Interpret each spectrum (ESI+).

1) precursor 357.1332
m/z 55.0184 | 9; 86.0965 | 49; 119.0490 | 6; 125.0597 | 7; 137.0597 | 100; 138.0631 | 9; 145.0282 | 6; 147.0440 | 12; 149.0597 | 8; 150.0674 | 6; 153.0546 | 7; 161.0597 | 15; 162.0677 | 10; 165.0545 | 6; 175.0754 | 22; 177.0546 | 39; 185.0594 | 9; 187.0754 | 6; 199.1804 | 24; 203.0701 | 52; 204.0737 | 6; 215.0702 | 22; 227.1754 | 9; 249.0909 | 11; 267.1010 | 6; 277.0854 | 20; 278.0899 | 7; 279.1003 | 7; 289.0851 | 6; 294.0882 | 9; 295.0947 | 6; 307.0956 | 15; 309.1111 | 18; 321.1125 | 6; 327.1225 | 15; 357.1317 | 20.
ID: Precursor loses CH2O to 327.1225. Small ions: 86.0965 C5H12N+, 55.0184 C3H3O+. No confident formula. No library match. Eluted at 2.7 min.

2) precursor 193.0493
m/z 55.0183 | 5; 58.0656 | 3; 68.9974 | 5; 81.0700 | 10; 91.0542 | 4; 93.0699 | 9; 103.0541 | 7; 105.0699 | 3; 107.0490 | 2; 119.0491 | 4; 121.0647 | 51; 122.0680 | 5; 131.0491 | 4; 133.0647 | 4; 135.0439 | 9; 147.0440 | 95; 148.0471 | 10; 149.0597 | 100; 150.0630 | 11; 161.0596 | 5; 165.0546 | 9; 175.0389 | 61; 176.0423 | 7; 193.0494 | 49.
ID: Tentative composition C10H9O4+. This spectrum alone may not be enough to confirm it. Estimated probability 0.82. Eluted at 2.7 min.
Peak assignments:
55.0183 = C3H3O+
68.9974 = C3HO2+
91.0542 = C7H7+
93.0699 = C7H9+
103.0541 = C8H7+
121.0647 = C8H9O+
135.0439 = C8H7O2+
147.0440 = C9H7O2+
149.0597 = C9H9O2+
165.0546 = C9H9O3+
175.0389 = C10H7O3+
193.0494 = precursor

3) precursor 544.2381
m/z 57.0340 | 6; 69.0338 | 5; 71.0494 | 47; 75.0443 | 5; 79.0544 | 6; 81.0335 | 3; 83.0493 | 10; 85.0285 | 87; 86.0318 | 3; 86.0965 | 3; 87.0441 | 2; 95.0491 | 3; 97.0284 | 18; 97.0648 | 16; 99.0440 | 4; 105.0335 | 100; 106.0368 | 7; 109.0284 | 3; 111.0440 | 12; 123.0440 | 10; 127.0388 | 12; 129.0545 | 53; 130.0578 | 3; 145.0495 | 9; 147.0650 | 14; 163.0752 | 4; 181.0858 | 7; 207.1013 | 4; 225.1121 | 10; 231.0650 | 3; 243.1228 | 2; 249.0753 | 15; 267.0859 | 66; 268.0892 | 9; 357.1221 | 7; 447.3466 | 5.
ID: C25H38NO12+; most likely C25H34O12 as [M+NH4]+. No structure assigned. Estimated probability 0.77. Eluted at 2.7 min.
Peak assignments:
57.0340 = C3H5O+
69.0338 = C4H5O+
71.0494 = C4H7O+
75.0443 = C3H7O2+
79.0544 = C6H7+
83.0493 = C5H7O+
85.0285 = C4H5O2+
97.0284 = C5H5O2+
97.0648 = C6H9O+
105.0335 = C7H5O+
111.0440 = C6H7O2+
123.0440 = C7H7O2+
127.0388 = C6H7O3+
129.0545 = C6H9O3+
145.0495 = C6H9O4+
147.0650 = C6H11O4+
181.0858 = C10H13O3+
225.1121 = C12H17O4+
249.0753 = C13H13O5+
267.0859 = C13H15O6+

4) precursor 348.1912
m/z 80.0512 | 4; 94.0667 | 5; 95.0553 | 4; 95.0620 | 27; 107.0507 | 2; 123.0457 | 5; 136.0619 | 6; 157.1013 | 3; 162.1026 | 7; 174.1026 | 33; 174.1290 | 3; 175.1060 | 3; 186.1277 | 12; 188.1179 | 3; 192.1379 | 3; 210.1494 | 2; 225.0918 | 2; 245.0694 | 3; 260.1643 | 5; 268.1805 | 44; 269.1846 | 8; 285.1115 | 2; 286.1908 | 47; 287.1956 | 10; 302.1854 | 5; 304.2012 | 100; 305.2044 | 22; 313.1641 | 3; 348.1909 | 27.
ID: Precursor loses CO2 to 304.2012. Tentative formulas, best first: C18H26N3O4+ (score 0.79, explains 61%). The first would be C18H25N3O4 as [M+H]+. Under C18H26N3O4+: fragment formulas: 304.2012 C17H26N3O2+, 302.1854 C17H24N3O2+, 286.1908 C17H24N3O+, 268.1805 C17H22N3+, 260.1643 C16H22NO2+, 186.1277 C13H16N+, 174.1026 C10H12N3+, 162.1026 C9H12N3+. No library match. Eluted at 2.7 min.

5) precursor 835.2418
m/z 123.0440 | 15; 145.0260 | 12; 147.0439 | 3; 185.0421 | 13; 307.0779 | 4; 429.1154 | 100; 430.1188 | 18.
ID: Tentative composition C40H44NaO18+. Estimated probability 0.80. Eluted at 2.8 min.
Peak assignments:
123.0440 = C7H7O2+
145.0260 = C7H6NaO2+
185.0421 = C6H10NaO5+
429.1154 = C20H22NaO9+

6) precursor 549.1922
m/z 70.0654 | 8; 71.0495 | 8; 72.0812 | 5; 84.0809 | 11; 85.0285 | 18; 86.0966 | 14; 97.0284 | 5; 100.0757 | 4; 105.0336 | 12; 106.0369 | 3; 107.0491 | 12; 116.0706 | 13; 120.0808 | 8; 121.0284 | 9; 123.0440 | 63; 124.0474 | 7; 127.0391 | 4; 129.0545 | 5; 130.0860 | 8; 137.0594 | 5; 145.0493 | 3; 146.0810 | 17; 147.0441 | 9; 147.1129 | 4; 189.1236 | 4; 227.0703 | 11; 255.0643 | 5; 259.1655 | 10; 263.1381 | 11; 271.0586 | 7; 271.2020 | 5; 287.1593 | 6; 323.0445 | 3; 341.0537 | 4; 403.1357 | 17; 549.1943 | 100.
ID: Precursor loses C6H10O4 to 403.1357. Small ions: 147.1129 C6H15N2O2+, 146.0810 C6H12NO3+, 127.0391 C6H7O3+, 120.0808 C8H10N+, 116.0706 C5H10NO2+, 86.0966 C5H12N+, 85.0285 C4H5O2+, 84.0809 C5H10N+, 72.0812 C4H10N+, 71.0495 C4H7O+, 70.0654 C4H8N+. Tentative formulas, best first: C22H33N2O14+ (score 0.37, explains 100%). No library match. Eluted at 2.8 min.

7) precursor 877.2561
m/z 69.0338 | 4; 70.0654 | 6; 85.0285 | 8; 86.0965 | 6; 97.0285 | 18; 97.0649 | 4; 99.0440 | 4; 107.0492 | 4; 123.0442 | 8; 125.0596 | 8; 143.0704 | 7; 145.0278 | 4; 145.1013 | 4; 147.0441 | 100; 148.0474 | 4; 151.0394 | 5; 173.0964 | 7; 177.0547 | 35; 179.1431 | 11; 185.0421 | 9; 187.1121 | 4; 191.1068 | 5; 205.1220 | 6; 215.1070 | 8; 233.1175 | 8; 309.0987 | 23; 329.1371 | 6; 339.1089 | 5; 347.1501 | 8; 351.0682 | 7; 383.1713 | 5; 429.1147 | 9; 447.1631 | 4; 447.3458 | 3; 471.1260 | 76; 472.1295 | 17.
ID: Small ions: 143.0704 C7H11O3+, 123.0442 C7H7O2+, 97.0285 C5H5O2+, 86.0965 C5H12N+, 85.0285 C4H5O2+, 70.0654 C4H8N+. No confident formula. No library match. Eluted at 2.8 min.

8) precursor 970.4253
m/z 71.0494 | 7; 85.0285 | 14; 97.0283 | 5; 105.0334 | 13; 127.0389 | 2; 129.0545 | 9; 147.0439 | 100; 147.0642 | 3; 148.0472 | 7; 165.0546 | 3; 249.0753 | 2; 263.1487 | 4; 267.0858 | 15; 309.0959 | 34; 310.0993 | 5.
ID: Small ions: 85.0285 C4H5O2+, 71.0494 C4H7O+. No confident formula. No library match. Eluted at 2.8 min.

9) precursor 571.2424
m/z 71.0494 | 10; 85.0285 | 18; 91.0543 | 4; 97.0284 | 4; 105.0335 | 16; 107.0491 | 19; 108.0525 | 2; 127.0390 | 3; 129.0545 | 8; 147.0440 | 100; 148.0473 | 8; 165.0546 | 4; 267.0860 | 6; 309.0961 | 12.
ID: Small ions: 85.0285 C4H5O2+, 71.0494 C4H7O+. No confident formula. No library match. Eluted at 2.8 min.

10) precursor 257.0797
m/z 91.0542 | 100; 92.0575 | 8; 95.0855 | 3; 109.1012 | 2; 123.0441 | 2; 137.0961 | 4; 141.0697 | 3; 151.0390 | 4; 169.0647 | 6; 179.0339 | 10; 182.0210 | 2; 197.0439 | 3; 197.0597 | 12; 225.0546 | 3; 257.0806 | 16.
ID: Precursor loses C2H4O2 to 197.0597, C6H6 to 179.0339. Small ions: 91.0542 C7H7+. Tentative formulas, best first: C15H13O4+ (score 0.30, explains 78%); C10H14ClN4O2+ (score 0.19, explains 80%). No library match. Eluted at 2.8 min.

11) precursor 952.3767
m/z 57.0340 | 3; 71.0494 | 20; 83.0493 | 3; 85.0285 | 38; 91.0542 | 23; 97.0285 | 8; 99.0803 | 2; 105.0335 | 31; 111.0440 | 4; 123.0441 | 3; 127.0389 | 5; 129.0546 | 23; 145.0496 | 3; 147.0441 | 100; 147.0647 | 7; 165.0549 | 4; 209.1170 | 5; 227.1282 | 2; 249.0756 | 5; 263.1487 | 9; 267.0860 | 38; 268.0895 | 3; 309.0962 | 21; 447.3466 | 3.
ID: Small ions: 97.0285 C5H5O2+, 91.0542 C7H7+, 85.0285 C4H5O2+, 71.0494 C4H7O+. No confident formula. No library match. Eluted at 2.8 min.

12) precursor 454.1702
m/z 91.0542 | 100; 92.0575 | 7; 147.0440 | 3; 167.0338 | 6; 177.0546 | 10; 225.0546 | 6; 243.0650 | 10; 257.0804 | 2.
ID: Tentative composition C21H28NO10+. Estimated probability 0.61. Eluted at 2.8 min.
Peak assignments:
91.0542 = C7H7+
167.0338 = C8H7O4+
177.0546 = C10H9O3+
225.0546 = C14H9O3+
243.0650 = C14H11O4+

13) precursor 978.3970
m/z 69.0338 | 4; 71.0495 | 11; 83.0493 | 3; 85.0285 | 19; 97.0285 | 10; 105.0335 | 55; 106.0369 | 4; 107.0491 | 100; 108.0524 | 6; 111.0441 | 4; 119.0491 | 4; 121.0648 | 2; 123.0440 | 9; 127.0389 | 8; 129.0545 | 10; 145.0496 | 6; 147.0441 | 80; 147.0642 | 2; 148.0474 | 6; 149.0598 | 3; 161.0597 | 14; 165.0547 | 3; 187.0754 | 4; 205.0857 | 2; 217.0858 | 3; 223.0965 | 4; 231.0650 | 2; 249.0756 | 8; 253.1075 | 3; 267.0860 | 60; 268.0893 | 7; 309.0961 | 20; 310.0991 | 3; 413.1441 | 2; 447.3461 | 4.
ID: Small ions: 85.0285 C4H5O2+, 71.0495 C4H7O+. No confident formula. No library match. Eluted at 2.9 min.

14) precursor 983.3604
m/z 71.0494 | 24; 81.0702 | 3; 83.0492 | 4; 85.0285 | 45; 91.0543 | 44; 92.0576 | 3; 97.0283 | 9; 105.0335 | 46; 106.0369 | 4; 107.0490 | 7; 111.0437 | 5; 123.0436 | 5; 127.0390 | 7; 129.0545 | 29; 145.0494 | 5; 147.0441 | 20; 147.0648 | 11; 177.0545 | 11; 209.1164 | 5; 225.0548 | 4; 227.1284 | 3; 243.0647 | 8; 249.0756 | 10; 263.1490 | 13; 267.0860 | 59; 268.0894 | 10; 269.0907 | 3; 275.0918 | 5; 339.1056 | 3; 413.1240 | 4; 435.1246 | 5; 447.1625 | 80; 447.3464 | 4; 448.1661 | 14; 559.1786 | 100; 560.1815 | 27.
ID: Small ions: 91.0543 C7H7+, 85.0285 C4H5O2+, 71.0494 C4H7O+. No confident formula. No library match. Eluted at 2.9 min.

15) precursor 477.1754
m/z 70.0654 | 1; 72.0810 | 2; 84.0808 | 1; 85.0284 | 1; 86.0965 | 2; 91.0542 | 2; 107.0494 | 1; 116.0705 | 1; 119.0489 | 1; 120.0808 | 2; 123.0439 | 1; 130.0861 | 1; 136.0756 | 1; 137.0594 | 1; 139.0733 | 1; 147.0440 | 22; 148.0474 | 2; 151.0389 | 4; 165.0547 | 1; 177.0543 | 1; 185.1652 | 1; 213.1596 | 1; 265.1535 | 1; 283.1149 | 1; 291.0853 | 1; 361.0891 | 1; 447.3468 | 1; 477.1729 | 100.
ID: Small ions: 120.0808 C8H10N+, 91.0542 C7H7+, 86.0965 C5H12N+, 72.0810 C4H10N+. No confident formula. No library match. Eluted at 2.9 min.

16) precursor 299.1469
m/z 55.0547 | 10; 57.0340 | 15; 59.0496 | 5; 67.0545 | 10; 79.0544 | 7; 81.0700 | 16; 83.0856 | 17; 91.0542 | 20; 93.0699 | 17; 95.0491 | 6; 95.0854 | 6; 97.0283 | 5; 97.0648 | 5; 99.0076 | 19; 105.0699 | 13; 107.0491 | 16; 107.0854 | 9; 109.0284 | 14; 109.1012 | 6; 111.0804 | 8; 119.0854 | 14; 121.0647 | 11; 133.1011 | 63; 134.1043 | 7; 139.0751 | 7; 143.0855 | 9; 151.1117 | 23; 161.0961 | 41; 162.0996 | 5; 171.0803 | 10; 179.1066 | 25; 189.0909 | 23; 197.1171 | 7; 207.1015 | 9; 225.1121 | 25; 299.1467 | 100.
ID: Small ions: 143.0855 C11H11+, 133.1011 C10H13+, 119.0854 C9H11+, 109.1012 C8H13+, 107.0854 C8H11+, 105.0699 C8H9+, 99.0076 C4H3O3+, 95.0854 C7H11+, 93.0699 C7H9+, 91.0542 C7H7+, 83.0856 C6H11+, 81.0700 C6H9+, 79.0544 C6H7+, 67.0545 C5H7+, 59.0496 C3H7O+, 57.0340 C3H5O+, 55.0547 C4H7+. Tentative formulas, best first: C15H23O6+ (score 0.45, explains 100%). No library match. Eluted at 2.9 min.

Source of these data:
Organism or sample type: Mus musculus
Mass spectrometer: Q Exactive
Preparation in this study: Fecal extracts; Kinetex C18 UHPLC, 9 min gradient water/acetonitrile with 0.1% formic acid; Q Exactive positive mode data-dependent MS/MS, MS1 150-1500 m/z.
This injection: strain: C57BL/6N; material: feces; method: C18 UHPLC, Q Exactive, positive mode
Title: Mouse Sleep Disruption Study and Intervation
Tags: Sleep Disruption
